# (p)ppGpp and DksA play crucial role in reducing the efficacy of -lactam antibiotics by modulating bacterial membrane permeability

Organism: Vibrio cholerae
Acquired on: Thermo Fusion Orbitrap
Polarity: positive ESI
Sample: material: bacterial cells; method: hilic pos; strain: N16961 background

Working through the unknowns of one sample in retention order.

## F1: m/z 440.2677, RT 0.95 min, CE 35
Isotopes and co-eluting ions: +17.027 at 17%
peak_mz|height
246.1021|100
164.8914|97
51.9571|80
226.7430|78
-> Ion formula C20H42NO7S+; adduct and structure open. This scan alone may not settle the call. Much of the strong signal is not assigned to this ion.

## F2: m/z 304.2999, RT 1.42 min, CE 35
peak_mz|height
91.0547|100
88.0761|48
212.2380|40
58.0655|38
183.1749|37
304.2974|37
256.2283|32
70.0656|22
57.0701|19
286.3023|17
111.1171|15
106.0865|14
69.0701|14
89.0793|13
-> [M]+ of C21H38N; a weak lead is Benzododecinium, CCCCCCCCCCCC[N+](C)(C)Cc1ccccc1 or something close to it. Class: Benzene and substituted derivatives. The spectrum may be mixed.
Annotated peaks: 57.0701 C4H9+ | 58.0655 C3H8N+ | 69.0701 C5H9+ | 70.0656 C4H8N+ | 91.0547 C7H7+ | 111.1171 C8H15+ | 212.2380 C14H30N+ loss of C7H8
Possible structures for C21H38N [M]+ (probability): Benzododecinium, CCCCCCCCCCCC[N+](C)(C)Cc1ccccc1, p=0.61 | none of these, p=0.39

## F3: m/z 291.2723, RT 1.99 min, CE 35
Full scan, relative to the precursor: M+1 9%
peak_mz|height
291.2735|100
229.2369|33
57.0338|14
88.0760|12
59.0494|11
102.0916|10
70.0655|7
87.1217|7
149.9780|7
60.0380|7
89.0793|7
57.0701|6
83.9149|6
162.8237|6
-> Ion formula C16H36NO3+; adduct and structure open. What was isolated is the M+1 isotope of that ion.
